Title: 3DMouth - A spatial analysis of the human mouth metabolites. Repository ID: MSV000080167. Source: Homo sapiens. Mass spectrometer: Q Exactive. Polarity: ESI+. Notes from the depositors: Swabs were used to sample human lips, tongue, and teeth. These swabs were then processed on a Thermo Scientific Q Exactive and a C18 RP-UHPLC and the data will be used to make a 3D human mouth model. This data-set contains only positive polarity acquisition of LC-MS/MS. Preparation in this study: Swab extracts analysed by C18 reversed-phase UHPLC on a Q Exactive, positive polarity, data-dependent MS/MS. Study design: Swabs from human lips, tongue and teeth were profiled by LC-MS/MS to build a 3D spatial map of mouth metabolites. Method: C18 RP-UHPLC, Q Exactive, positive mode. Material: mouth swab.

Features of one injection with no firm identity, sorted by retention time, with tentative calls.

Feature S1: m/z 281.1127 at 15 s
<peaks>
87.0453 8 (C4H7O2+)
89.0602 27 (C4H9O2+)
107.0719 31 (C4H11O3+)
147.0563 7 (C8H7N2O+)
175.0525 12 (C9H7N2O2+)
193.0971 24 (C10H13N2O2+ (loss of C3H4O3))
219.0762 100 (C11H11N2O3+ (loss of C2H6O2))
220.0793 16
237.0867 41 (C11H13N2O4+ (loss of C2H4O))
</peaks>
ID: Tentative composition C13H17N2O5+. This scan alone may not settle the call. Confidence 0.66.
Possible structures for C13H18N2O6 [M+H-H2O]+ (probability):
Cc1ccc(NC(=O)OCCO)cc1NC(=O)OCCO, p=0.21
other, p=0.79

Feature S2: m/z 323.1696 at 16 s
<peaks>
111.0444 36 (C6H7O2+)
129.0564 10 (C6H9O3+)
155.0703 49
173.0807 52 (C8H13O4+)
174.0854 6
199.0995 8
217.1105 100
218.1134 10
261.1371 9 (C12H21O6+ (loss of C2H6O2))
</peaks>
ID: Composition C14H27O8+; not identified further. Class: Fatty Acyls. Confidence 0.98.

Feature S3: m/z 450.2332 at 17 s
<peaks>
83.0505 4 (C5H7O+)
111.0456 11 (C6H7O2+)
129.0550 4 (C6H9O3+)
155.0701 99
156.0735 8
173.0808 22 (C8H13O4+)
217.1070 19 (C10H17O5+)
389.1806 11 (C18H29O9+ (loss of C2H7NO))
433.1497 4
433.2065 100 (C20H33O10+ (loss of NH3))
434.2098 26
435.2109 5
</peaks>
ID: Likely 1,4,7,14,17,20-hexaoxacyclohexacosane-8,13,21,26-tetrone, O=C1CCCCC(=O)OCCOCCOC(=O)CCCCC(=O)OCCOCCO1 (C20H32O10, [M+NH4]+). Class: Carboxylic acids and derivatives. Confidence 0.74.
Possible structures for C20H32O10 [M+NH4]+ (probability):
1,4,7,14,17,20-hexaoxacyclohexacosane-8,13,21,26-tetrone, O=C1CCCCC(=O)OCCOCCOC(=O)CCCCC(=O)OCCOCCO1, p=0.74
other, p=0.26

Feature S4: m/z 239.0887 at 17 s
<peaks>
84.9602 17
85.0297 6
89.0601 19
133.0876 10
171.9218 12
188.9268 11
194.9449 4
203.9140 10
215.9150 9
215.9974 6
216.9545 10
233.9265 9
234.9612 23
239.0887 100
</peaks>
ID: Likely inorganic or metal-containing ion. This scan alone may not settle the call. Confidence 0.78.

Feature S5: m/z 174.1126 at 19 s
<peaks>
100.0760 24 (C5H10NO+ (loss of C3H6O2))
112.0871 1
114.0915 26 (C6H12NO+ (loss of C2H4O2))
115.0996 12
116.0707 14 (C5H10NO2+ (loss of C3H6O))
128.1433 3
130.0972 5
146.0810 2 (C6H12NO3+ (loss of C2H4))
157.1082 1
158.0922 5
159.0763 1
174.1123 100 (precursor)
</peaks>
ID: Likely formula C8H15NO3 ([M+H]+, ion C8H16NO3+). Confidence 0.73.
Possible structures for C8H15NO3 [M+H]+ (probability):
CC(=O)CC(C)NC(C)C(=O)O, p=0.13
other, p=0.87

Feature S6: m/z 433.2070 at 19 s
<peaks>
83.0497 7 (C5H7O+)
111.0442 13 (C6H7O2+)
127.0754 4 (C7H11O2+)
129.0546 6 (C6H9O3+)
155.0701 100
156.0734 10
173.0807 21 (C8H13O4+)
217.1067 16 (C10H17O5+)
389.1798 7 (C18H29O9+ (loss of C2H4O))
433.2063 33 (precursor)
</peaks>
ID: [M+H]+ of C20H32O10; best candidate, uncertain: 1,4,7,14,17,20-hexaoxacyclohexacosane-8,13,21,26-tetrone, O=C1CCCCC(=O)OCCOCCOC(=O)CCCCC(=O)OCCOCCO1. Class: Carboxylic acids and derivatives. Confidence 0.67.
Possible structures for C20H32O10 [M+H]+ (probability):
1,4,7,14,17,20-hexaoxacyclohexacosane-8,13,21,26-tetrone, O=C1CCCCC(=O)OCCOCCOC(=O)CCCCC(=O)OCCOCCO1, p=0.67
other, p=0.33

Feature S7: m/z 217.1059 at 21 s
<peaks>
83.0497 13 (C5H7O+)
85.0289 46 (C4H5O2+)
101.0600 10 (C5H9O2+)
111.0443 47 (C6H7O2+)
114.0915 84
116.0708 26
129.0547 24 (C6H9O3+ (loss of C4H8O2))
155.0701 88
156.8853 32
172.9522 33
173.0807 73 (C8H13O4+ (loss of C2H4O))
174.1125 16
190.9628 21
217.1053 100 (precursor)
</peaks>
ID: Tentatively Lactone G (AA-DEG), O=C1CCCCC(=O)OCCOCCO1 or a related isomer (C10H16O5, [M+H]+). Confidence 0.53.
Possible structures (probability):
Lactone G (AA-DEG), O=C1CCCCC(=O)OCCOCCO1 as [M+H]+, p=0.34
bis(2-hydroxyethyl) hexanedioate, O=C(CCCCC(=O)OCCO)OCCO as [M+H-H2O]+, p=0.03
other, p=0.63

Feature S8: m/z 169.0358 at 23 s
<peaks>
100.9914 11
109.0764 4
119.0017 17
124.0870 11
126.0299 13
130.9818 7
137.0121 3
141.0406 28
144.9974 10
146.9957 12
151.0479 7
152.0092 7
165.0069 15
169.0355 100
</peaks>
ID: Tentatively Uric acid, O=c1[nH]c(=O)c2[nH]c(O)nc2[nH]1 or a related isomer (C5H4N4O3, [M+H]+).

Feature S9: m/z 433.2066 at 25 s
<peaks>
83.0496 6 (C5H7O+)
111.0442 13 (C6H7O2+)
127.0753 5 (C7H11O2+)
129.0546 5 (C6H9O3+)
155.0701 100
156.0734 10
173.0807 22 (C8H13O4+)
217.1067 16 (C10H17O5+)
389.1799 8 (C18H29O9+ (loss of C2H4O))
433.2063 33 (precursor)
</peaks>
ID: [M+H]+ of C20H32O10; best candidate, uncertain: 1,4,7,14,17,20-hexaoxacyclohexacosane-8,13,21,26-tetrone, O=C1CCCCC(=O)OCCOCCOC(=O)CCCCC(=O)OCCOCCO1. Class: Carboxylic acids and derivatives. Confidence 0.67.
Possible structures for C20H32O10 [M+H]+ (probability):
1,4,7,14,17,20-hexaoxacyclohexacosane-8,13,21,26-tetrone, O=C1CCCCC(=O)OCCOCCOC(=O)CCCCC(=O)OCCOCCO1, p=0.67
other, p=0.33

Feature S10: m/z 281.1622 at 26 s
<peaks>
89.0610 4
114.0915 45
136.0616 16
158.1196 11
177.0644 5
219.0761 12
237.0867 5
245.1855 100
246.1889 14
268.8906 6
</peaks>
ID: Losses from the precursor: HCl to 245.1855. Small ions: 158.1196 C8H16NO2+. Formula: undetermined. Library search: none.

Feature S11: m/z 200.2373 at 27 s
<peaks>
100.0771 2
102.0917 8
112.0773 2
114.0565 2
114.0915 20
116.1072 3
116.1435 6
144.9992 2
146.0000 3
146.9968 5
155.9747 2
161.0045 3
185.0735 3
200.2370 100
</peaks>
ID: Tentative composition C13H30N+.

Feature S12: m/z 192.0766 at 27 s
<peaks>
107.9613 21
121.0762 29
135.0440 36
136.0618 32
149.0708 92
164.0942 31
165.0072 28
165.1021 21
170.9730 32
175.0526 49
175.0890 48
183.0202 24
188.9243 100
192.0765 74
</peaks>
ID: Likely formula C9H9N3O2 ([M+H]+, ion C9H10N3O2+). Some main peaks are unassigned, so the spectrum may be mixed.

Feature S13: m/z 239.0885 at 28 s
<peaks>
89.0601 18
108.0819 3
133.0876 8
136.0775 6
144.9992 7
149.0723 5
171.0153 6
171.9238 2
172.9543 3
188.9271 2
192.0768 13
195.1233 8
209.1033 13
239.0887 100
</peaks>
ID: Composition C10H16NaO5+; not identified further. This ion alone may not settle the call.

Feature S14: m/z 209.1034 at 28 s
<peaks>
149.0708 25 (C8H9N2O+ (loss of CH4N2O))
175.0501 18
175.0863 29
192.0765 100 (C9H10N3O2+ (loss of NH3))
193.0798 12
193.0969 52
209.1030 10 (precursor)
</peaks>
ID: Likely formula C9H12N4O2 ([M+H]+, ion C9H13N4O2+). Confidence 0.72.
Possible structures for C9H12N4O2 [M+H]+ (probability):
[3-(carbamoylamino)-4-methylphenyl]urea, Cc1ccc(NC(N)=O)cc1NC(N)=O, p=0.41
[3-(carbamoylamino)-2-methylphenyl]urea, Cc1c(NC(N)=O)cccc1NC(N)=O, p=0.03
other, p=0.56

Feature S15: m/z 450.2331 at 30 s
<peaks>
83.0505 5 (C5H7O+)
111.0443 11 (C6H7O2+)
129.0561 4 (C6H9O3+)
155.0701 100
156.0758 11
173.0807 20 (C8H13O4+)
217.1072 18 (C10H17O5+)
389.1807 10 (C18H29O9+ (loss of C2H7NO))
433.2064 87 (C20H33O10+ (loss of NH3))
434.2097 22
</peaks>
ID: Likely 1,4,7,14,17,20-hexaoxacyclohexacosane-8,13,21,26-tetrone, O=C1CCCCC(=O)OCCOCCOC(=O)CCCCC(=O)OCCOCCO1 (C20H32O10, [M+NH4]+). Class: Carboxylic acids and derivatives. Confidence 0.74.
Possible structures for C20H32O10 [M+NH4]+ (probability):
1,4,7,14,17,20-hexaoxacyclohexacosane-8,13,21,26-tetrone, O=C1CCCCC(=O)OCCOCCOC(=O)CCCCC(=O)OCCOCCO1, p=0.74
other, p=0.26
